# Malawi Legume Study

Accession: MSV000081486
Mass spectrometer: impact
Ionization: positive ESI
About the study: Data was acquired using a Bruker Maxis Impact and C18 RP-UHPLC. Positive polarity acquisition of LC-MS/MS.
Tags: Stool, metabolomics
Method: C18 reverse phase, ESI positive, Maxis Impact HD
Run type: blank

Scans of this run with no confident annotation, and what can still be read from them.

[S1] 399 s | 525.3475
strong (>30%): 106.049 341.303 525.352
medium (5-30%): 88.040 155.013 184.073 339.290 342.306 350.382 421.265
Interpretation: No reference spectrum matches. No formula scored well. By mass alone: 106.049 C3H8NO3+, 88.040 C3H6NO2+.

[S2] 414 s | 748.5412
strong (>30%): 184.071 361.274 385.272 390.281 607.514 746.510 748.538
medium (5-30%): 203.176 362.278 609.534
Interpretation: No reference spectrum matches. No formula scored well.

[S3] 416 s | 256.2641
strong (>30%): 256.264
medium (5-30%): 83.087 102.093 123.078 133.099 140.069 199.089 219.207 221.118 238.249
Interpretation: Ion formula C16H34NO+; adduct and structure open.

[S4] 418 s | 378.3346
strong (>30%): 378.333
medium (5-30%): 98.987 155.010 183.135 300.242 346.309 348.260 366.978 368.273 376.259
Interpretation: Ion formula C22H45NNaO2+; adduct and structure open. Another ion of the same compound would help confirm this.

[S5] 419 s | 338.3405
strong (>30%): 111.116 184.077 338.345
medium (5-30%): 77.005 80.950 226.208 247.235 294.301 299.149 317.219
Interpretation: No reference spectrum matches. Formula candidates: C22H44NO+, score 0.12. By mass alone: 111.116 C8H15+.

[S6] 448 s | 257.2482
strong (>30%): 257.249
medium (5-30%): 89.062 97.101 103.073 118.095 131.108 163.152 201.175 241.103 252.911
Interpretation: Ion C16H33O2+, likely [M+H]+ of C16H32O2; structure open.

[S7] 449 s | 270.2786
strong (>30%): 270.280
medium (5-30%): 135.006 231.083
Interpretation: Ion formula probably C17H36NO+. This scan alone may not settle the call.

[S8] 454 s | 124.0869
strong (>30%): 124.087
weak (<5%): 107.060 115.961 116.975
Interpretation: Ion formula probably C6H10N3+.

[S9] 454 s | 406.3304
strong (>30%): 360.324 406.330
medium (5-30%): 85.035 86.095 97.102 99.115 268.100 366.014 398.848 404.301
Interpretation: Ion formula probably C25H44NO3+. This scan alone may not settle the call.

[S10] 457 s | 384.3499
strong (>30%): 338.341 [C22H44NO+ (loss of CH2O2)]
medium (5-30%): 110.106 135.122 217.990 320.210 327.195 335.163 339.344 364.747 382.286
Interpretation: Ion formula C23H46NO3+; adduct and structure open. This scan alone may not settle the call.

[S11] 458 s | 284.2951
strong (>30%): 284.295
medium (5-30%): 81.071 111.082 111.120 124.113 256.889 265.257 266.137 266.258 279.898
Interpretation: Ion C18H38NO+, likely [M+H]+ of C18H37NO; structure open.

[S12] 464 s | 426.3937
strong (>30%): 184.135 [C10H18NO2+] 408.384 [C26H50NO2+ (loss of H2O)] 426.391 [precursor]
medium (5-30%): 138.129 139.111 [C9H15O+] 166.126 242.286 380.391 [C25H50NO+ (loss of CH2O2)] 385.233 409.389
Interpretation: Ion formula C26H52NO3+; adduct and structure open. This scan alone may not settle the call.

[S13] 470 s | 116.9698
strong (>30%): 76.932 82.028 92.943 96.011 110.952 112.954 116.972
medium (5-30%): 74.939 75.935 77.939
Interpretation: Reads as inorganic or metal-containing ion. This scan alone may not settle the call.

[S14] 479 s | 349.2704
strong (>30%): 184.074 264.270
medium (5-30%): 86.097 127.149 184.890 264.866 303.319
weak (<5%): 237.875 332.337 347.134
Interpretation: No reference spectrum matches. No formula scored well. By mass alone: 127.149 C9H19+, 86.097 C5H12N+.

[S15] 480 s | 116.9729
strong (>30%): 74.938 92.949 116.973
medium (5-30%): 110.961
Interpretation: Reads as inorganic or metal-containing ion.

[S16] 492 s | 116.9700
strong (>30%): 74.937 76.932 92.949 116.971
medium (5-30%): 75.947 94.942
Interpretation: Reads as inorganic or metal-containing ion.

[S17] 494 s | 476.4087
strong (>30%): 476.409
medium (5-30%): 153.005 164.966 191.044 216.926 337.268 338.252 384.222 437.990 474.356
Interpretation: Ion formula C28H55NNaO3+; adduct and structure open. Another ion of the same compound would help confirm this.

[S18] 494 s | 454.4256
strong (>30%): 436.412 [C28H54NO2+ (loss of H2O)] 454.426 [precursor]
medium (5-30%): 138.126 166.126 184.134 [C10H18NO2+] 270.315 [C18H40N+] 408.418 [C27H54NO+ (loss of CH2O2)] 409.420 433.804 437.421
Interpretation: Ion formula C28H56NO3+; adduct and structure open. This scan alone may not settle the call.
Possible structures for C28H55NO3 [M+H]+ (probability): 10-(octadecylamino)-10-oxodecanoic acid, CCCCCCCCCCCCCCCCCCNC(=O)CCCCCCCCC(=O)O (0.19); other (0.81)

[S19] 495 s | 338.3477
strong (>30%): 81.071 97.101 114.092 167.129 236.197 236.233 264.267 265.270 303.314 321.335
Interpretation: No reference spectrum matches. No formula scored well. By mass alone: 114.092 C6H12NO+, 97.101 C7H13+, 81.071 C6H9+.

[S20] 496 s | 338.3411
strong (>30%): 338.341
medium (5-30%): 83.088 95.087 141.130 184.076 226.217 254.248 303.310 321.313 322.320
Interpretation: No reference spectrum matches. No formula scored well. Mass differences fit NH3 to 321.313. By mass alone: 95.087 C7H11+.

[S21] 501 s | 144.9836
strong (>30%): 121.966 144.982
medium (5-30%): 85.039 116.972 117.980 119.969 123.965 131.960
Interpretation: Ion formula probably C5H2N2NaS+. This scan alone may not settle the call. Some main peaks are unassigned, so the spectrum may be mixed.

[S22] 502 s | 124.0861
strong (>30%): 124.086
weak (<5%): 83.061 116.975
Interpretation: Ion formula probably C6H10N3+. This scan alone may not settle the call.

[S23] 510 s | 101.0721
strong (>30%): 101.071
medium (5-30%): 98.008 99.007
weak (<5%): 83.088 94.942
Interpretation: Ion formula probably C4H9N2O+.

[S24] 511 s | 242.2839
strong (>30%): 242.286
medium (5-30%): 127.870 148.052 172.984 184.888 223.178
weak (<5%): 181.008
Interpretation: Ion formula probably C16H36N+.

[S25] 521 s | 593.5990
strong (>30%): 310.311 [C20H40NO+] 311.313 593.598 [precursor]
medium (5-30%): 182.892 209.058 226.954 309.325 [C20H41N2+] 327.337 [C20H43N2O+] 415.759 439.339
Interpretation: Ion C38H77N2O2+, likely [M+H]+ of C38H76N2O2; structure open.
Possible structures for C38H76N2O2 [M+H]+ (probability): CCCCCCCCCCCCCCCCCC(=O)NCCNC(=O)CCCCCCCCCCCCCCCCC (0.45); CC(C)CCCCCCCCCCCCCCC(=O)NCCNC(=O)CCCCCCCCCCCCCCC(C)C (0.05); other (0.50)

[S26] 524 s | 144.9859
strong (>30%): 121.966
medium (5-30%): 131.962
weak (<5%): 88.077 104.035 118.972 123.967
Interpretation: Ion formula probably C5H2N2NaS+. Some main peaks are unassigned, so the spectrum may be mixed.

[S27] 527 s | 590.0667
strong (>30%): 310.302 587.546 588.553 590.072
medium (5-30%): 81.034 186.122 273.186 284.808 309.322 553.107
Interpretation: Reads as inorganic or metal-containing ion. This scan alone may not settle the call.

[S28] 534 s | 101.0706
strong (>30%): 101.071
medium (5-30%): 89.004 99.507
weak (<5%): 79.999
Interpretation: Ion formula probably C4H9N2O+. This scan alone may not settle the call.

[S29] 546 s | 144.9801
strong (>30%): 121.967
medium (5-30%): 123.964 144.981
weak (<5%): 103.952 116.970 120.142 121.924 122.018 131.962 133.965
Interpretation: Reads as inorganic or metal-containing ion.

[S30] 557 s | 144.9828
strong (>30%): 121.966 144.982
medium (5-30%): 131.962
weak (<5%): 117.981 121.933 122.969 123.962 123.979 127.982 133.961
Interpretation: Reads as inorganic or metal-containing ion.
